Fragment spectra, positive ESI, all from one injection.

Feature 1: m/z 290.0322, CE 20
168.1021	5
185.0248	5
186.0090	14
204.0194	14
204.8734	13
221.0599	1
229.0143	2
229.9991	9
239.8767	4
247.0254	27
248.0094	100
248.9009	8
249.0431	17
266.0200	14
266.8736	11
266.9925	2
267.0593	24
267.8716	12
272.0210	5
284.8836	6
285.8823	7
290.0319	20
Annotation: Mass differences fit HNCO to 247.0254. No formula scored well. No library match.

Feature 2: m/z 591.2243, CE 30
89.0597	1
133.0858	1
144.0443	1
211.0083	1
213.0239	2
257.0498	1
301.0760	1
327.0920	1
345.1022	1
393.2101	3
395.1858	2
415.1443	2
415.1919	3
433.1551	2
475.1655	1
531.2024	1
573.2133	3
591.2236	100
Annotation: Mass differences fit H2O to 573.2133, C2H4O2 to 531.2024, C6H8O6 to 415.1919. By mass alone: 144.0443 C9H6NO+, 133.0858 C6H13O3+, 89.0597 C4H9O2+. No formula scored well. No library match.

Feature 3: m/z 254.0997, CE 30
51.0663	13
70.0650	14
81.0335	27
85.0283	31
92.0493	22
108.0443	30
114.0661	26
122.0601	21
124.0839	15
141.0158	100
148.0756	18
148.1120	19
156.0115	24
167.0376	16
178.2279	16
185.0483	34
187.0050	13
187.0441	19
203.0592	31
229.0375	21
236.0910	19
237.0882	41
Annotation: The ion is C10H17NNaO5+. A better scan would help confirm this.

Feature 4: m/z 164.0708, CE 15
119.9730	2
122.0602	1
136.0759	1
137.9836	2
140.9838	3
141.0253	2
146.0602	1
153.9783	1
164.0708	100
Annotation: Tentative composition C9H10NO2+.

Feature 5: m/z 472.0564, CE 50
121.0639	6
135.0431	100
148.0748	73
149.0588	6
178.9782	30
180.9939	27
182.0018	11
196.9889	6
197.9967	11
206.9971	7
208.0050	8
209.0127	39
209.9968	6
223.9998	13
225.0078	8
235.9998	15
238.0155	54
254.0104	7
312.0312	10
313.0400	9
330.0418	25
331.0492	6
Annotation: No formula scored well. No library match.

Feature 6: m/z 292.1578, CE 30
60.0807	10	C3H10N+
75.0264	99	C3H7S+
85.0285	51	C4H5O2+
103.0577	100	C5H11S+
130.0860	8	C6H12NO2+
131.0527	19	C6H11OS+
133.0315	5	C5H9O2S+
144.1018	7	C7H14NO2+
159.0654	4	C7H11O4+
184.9883	5
197.0168	4
231.0095	4
233.0245	25
233.0839	14	C10H17O4S+
234.0326	5
239.0339	4
249.0432	4
251.0352	4
264.1094	7
269.0568	4
274.0513	8
292.1570	21	C13H26NO4S+ precursor
Annotation: Tentative composition C13H26NO4S+. (p = 0.76).

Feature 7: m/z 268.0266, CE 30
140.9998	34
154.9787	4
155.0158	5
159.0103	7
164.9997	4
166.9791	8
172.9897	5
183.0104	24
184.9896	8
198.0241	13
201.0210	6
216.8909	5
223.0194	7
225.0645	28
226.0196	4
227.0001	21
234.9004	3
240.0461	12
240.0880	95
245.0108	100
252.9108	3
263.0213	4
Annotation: Likely iron adduct ion: FeC7H17N2O3Cl+. (p = 0.88).

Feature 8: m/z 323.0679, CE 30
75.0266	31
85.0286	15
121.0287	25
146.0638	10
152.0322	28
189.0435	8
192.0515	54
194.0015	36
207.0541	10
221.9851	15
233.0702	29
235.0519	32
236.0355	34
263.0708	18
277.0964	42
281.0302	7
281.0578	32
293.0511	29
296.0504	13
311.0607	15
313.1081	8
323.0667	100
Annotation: Mass differences fit C2H2O to 281.0578. By mass alone: 85.0286 C4H5O2+. No formula scored well. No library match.

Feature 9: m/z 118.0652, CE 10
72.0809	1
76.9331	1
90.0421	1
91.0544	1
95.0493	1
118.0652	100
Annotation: The ion is C8H8N+.

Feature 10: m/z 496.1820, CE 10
182.1178	2
320.1495	74	C17H22NO5+
496.1816	100	C23H30NO11+ precursor
Annotation: Tentative composition C23H30NO11+. (p = 0.83).

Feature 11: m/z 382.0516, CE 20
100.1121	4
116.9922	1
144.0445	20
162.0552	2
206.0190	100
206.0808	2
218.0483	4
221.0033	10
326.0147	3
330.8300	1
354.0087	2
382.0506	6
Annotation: Mass differences fit C6H8O6 to 206.0190. Formula candidates: C16H17NO6PS+ (score 0.39, explains 81%); C17H17ClNO5S+ (score 0.12, explains 77%). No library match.

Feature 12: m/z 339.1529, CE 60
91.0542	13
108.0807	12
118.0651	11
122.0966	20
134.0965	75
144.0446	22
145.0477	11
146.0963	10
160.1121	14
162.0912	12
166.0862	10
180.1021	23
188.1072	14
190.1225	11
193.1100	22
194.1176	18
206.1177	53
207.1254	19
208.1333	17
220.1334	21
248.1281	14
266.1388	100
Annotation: By mass alone: 162.0912 C10H12NO+, 160.1121 C11H14N+, 146.0963 C10H12N+, 134.0965 C9H12N+, 122.0966 C8H12N+, 118.0651 C8H8N+, 108.0807 C7H10N+, 91.0542 C7H7+. Formula candidates: C14H24N2NaO6+ (score 0.08, explains 100%). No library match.

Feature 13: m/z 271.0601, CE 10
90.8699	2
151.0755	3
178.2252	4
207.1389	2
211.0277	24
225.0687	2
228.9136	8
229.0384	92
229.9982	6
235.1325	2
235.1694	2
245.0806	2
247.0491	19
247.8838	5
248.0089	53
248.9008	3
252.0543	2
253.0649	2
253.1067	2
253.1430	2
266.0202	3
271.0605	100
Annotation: Likely iron adduct ion: FeC9H17N3O3+. (p = 0.60).

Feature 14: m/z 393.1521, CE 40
130.0500	1
140.0344	1
204.0882	7	C9H10N5O+
216.0881	100	C10H10N5O+
217.0966	1
218.1037	2
226.0726	2
230.1038	11	C11H12N5O+
240.0882	55	C12H10N5O+
241.0959	2
246.0988	9	C11H12N5O2+
258.0988	4	C12H12N5O2+
268.0831	10	C13H10N5O2+
272.1144	8	C13H14N5O2+
283.0939	2
300.1093	50	C14H14N5O3+
311.0891	1
315.1204	1
Annotation: [M+H]+ of C16H20N6O6; best candidate, uncertain: COC(=O)NC(C(=O)OC)C(O)Cc1c(C)nc2n(C)c3nc[nH]c3c(=O)n12. Likely class: Carboxylic acids and derivatives. (p = 0.66).
Structure candidates for C16H20N6O6 [M+H]+, most likely first: 0.66 COC(=O)NC(C(=O)OC)C(O)Cc1c(C)nc2n(C)c3nc[nH]c3c(=O)n12; 0.03 COC(=O)NC(CC(O)c1c(C)nc2n(C)c3nc[nH]c3c(=O)n12)C(=O)OC (in silico); 0.31 not listed

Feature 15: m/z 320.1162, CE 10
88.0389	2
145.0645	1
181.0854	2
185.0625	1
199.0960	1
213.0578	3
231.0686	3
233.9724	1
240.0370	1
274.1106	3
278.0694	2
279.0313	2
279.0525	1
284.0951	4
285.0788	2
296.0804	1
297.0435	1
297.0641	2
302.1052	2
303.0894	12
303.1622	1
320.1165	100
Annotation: Mass differences fit NH3 to 303.0894, H2O to 302.1052, 2 H2O to 284.0951, CH2O2 to 274.1106. Formula candidates: C16H19ClN3O2+ (score 0.70, explains 52%); C13H22NO6S+ (score 0.25, explains 47%). If right, neutral C16H18ClN3O2, [M+H]+. Assuming C16H19ClN3O2+: fragment formulas: 303.0894 C16H16ClN2O2+, 302.1052 C16H17ClN3O+, 285.0788 C16H14ClN2O+, 284.0951 C16H15ClN3+, 278.0694 C13H13ClN3O2+, 274.1106 C15H17ClN3+, 231.0686 C13H12ClN2+, 145.0645 C10H9O+, 88.0389 C3H6NO2+. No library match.

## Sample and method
Species named by the depositors: Homo sapiens
Study: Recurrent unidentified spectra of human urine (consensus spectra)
